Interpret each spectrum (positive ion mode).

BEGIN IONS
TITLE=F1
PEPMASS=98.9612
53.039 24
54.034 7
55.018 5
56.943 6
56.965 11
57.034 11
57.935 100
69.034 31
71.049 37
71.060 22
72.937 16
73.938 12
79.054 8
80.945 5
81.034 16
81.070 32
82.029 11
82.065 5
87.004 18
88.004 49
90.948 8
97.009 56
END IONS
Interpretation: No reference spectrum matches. Formula: undetermined. Elutes at 19.8 min.

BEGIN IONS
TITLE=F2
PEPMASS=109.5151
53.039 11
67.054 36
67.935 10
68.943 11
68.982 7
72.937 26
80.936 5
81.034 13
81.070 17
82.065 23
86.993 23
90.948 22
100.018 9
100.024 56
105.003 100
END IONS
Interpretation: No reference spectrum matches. Formula: undetermined. Elutes at 19.7 min.

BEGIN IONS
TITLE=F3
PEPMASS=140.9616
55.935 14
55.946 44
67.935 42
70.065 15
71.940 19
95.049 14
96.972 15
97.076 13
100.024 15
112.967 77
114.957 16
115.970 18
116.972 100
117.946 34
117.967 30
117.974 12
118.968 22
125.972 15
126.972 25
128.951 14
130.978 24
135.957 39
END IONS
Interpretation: Reads as inorganic or metal-containing ion. Estimated probability 0.80. Elutes at 19.9 min.

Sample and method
Source: Homo sapiens
Method: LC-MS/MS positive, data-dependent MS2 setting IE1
Material: plasma
Project: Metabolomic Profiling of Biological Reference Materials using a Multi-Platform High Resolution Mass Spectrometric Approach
